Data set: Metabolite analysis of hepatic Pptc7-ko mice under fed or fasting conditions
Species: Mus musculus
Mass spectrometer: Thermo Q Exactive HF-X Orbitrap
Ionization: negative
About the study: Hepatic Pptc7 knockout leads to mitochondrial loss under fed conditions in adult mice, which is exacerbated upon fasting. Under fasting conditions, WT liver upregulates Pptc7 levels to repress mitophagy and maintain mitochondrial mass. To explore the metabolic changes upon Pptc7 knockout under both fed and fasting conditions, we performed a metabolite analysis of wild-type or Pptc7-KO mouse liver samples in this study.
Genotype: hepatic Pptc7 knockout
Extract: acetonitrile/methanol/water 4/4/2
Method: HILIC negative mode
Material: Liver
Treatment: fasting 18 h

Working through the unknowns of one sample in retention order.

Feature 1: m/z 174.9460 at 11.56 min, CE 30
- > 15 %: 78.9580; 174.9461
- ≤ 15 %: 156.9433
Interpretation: Likely inorganic or metal-containing ion. (p = 0.80)

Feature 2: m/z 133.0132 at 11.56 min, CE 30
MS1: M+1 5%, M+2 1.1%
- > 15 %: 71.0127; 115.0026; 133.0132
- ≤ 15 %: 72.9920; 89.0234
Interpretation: Mass differences fit H2O to 115.0026. Assigned ions: 115.0026 C4H3O4-, 72.9920 C2HO3-, 71.0127 C3H3O2-. [M-H]- of C4H6O5; probably Malic acid, O=C(O)CC(O)C(=O)O or a near isomer. (p = 0.82).
Structure candidates for C4H6O5 [M-H]-, most likely first: 36% Malic acid, O=C(O)CC(O)C(=O)O | 9% 2,3-dihydroxy-4-oxobutanoic acid, O=CC(O)C(O)C(=O)O | 8% 2,4,4-trihydroxybut-3-enoic acid, O=C(O)C(O)C=C(O)O | 4% 3,4,4-trihydroxybut-2-enoic acid, O=C(O)C=C(O)C(O)O | 43% other

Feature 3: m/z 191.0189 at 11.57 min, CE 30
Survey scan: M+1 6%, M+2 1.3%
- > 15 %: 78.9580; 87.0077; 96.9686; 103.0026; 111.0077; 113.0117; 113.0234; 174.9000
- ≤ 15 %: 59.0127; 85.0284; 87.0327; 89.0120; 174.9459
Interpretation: Fragment formulas: 113.0234 C5H5O3-, 111.0077 C5H3O3-, 103.0026 C3H3O4-, 87.0077 C3H3O3-, 85.0284 C4H5O2-, 59.0127 C2H3O2-. Ion formula C6H7O7-; adduct and structure open. Much of the strong signal is not assigned to this ion.

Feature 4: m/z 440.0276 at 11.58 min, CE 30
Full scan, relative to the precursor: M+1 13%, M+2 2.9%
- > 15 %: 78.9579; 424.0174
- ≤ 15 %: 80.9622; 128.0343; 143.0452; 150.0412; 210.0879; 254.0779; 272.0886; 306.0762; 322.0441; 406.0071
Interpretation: No confident formula. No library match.

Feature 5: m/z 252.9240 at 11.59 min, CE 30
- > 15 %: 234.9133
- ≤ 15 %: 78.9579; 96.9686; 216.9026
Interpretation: Likely inorganic or metal-containing ion. (p = 0.80)

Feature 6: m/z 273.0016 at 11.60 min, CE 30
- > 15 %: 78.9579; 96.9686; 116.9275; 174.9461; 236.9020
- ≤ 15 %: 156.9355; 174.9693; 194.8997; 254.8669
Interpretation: Mass differences fit C6H8O6 to 96.9686. Fragment formulas: 96.9686 H2O4P-, 78.9579 O3P-. Ion formula C6H10O10P-; adduct and structure open. The spectrum may be mixed.

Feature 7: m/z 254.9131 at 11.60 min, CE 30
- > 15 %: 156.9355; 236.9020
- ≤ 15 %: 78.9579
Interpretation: Likely inorganic or metal-containing ion. (p = 0.80)

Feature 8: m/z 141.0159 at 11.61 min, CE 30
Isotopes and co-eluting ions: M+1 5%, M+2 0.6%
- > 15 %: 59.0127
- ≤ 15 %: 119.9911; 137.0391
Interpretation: Ion formula CH5N2O6-; adduct and structure open. May be an in-source fragment. Much of the strong signal is not assigned to this ion.

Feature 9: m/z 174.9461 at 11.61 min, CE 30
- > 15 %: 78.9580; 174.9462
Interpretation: Likely inorganic or metal-containing ion. (p = 0.80)

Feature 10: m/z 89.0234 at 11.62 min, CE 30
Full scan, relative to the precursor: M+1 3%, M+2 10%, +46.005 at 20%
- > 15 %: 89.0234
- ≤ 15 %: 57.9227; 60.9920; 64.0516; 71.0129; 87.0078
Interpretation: Mass differences fit H2O to 71.0129, C2H4 to 60.9920. No confident formula. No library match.

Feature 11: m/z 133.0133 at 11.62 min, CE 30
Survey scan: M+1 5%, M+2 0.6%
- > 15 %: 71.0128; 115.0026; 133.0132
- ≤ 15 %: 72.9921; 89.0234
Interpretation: Mass differences fit H2O to 115.0026. Main product ions: 115.0026 C4H3O4-, 89.0234 C3H5O3-, 72.9921 C2HO3-, 71.0128 C3H3O2-. [M-H]- of C4H6O5; probably Malic acid, O=C(O)CC(O)C(=O)O or a near isomer. (p = 0.82).
Structure candidates for C4H6O5 [M-H]-, most likely first: 36% Malic acid, O=C(O)CC(O)C(=O)O | 9% 2,3-dihydroxy-4-oxobutanoic acid, O=CC(O)C(O)C(=O)O | 8% 2,4,4-trihydroxybut-3-enoic acid, O=C(O)C(O)C=C(O)O | 4% 3,4,4-trihydroxybut-2-enoic acid, O=C(O)C=C(O)C(O)O | 43% other

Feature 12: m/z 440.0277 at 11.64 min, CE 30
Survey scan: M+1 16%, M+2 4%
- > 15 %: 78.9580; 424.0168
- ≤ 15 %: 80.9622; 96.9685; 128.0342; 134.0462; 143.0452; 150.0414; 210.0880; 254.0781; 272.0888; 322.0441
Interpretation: No confident formula. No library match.

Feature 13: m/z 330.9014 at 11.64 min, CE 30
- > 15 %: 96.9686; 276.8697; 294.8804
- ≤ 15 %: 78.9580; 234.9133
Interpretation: Likely inorganic or metal-containing ion. (p = 0.80)

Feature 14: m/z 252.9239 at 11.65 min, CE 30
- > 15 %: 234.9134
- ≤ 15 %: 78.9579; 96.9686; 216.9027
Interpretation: Likely inorganic or metal-containing ion. (p = 0.80)

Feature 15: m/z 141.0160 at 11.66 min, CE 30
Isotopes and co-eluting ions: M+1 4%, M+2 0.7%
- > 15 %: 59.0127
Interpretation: Ion formula CH5N2O6-; adduct and structure open. May be an in-source fragment. Much of the strong signal is not assigned to this ion.

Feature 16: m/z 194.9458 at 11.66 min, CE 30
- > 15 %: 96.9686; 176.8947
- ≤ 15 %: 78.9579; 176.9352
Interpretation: Likely inorganic or metal-containing ion. (p = 0.80)

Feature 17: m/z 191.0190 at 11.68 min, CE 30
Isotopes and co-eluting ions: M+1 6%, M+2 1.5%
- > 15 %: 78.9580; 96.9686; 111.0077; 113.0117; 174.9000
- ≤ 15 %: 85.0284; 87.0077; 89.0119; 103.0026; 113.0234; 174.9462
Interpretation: Assigned ions: 113.0234 C5H5O3-, 111.0077 C5H3O3-, 103.0026 C3H3O4-, 87.0077 C3H3O3-, 85.0284 C4H5O2-. Ion formula C6H7O7-; adduct and structure open. Much of the strong signal is not assigned to this ion.

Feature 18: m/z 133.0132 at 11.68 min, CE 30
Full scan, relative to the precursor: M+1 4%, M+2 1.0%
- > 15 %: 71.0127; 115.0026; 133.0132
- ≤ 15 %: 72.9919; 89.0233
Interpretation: Mass differences fit H2O to 115.0026. Assigned ions: 115.0026 C4H3O4-, 89.0233 C3H5O3-, 72.9919 C2HO3-, 71.0127 C3H3O2-. [M-H]- of C4H6O5; probably Malic acid, O=C(O)CC(O)C(=O)O or a near isomer. (p = 0.82).
Structure candidates for C4H6O5 [M-H]-, most likely first: 36% Malic acid, O=C(O)CC(O)C(=O)O | 9% 2,3-dihydroxy-4-oxobutanoic acid, O=CC(O)C(O)C(=O)O | 8% 2,4,4-trihydroxybut-3-enoic acid, O=C(O)C(O)C=C(O)O | 4% 3,4,4-trihydroxybut-2-enoic acid, O=C(O)C=C(O)C(O)O | 43% other

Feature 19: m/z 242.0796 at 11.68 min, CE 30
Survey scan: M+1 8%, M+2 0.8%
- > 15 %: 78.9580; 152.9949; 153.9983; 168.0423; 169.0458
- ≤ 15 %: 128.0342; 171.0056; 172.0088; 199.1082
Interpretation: Ion formula C7H17NO6P-; adduct and structure open. (p = 0.98)

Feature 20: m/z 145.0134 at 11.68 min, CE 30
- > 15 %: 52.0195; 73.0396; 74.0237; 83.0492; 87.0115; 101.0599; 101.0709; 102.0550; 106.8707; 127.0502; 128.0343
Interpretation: Ion formula probably C5H5O5-. A better scan would help confirm this. Much of the strong signal is not assigned to this ion. The spectrum may be mixed.

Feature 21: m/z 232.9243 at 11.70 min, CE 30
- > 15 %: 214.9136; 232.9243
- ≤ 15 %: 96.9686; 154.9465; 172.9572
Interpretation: Likely inorganic or metal-containing ion. (p = 0.80)

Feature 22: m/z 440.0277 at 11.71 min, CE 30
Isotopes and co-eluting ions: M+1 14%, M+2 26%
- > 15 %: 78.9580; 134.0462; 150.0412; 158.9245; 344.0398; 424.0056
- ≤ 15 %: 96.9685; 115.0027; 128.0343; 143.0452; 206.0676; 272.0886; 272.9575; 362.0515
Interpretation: No confident formula. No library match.

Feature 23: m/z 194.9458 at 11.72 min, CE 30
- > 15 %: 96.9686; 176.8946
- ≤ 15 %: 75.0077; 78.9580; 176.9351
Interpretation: Likely inorganic or metal-containing ion. (p = 0.80) The spectrum may be mixed.

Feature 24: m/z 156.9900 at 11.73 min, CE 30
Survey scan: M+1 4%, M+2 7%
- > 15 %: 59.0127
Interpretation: Mass differences fit H3PO4 to 59.0127. No confident formula. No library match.

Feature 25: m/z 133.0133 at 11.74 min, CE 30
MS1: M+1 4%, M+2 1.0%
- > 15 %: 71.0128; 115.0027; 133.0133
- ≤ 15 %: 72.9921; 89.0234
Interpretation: Mass differences fit H2O to 115.0027. Peaks explained: 115.0027 C4H3O4-, 89.0234 C3H5O3-, 71.0128 C3H3O2-. Tentatively Malic acid, O=C(O)CC(O)C(=O)O (C4H6O5, [M-H]-). (p = 0.55).
Structure candidates for C4H6O5 [M-H]-, most likely first: 55% Malic acid, O=C(O)CC(O)C(=O)O | 3% 2,3-dihydroxy-4-oxobutanoic acid, O=CC(O)C(O)C(=O)O | 42% other
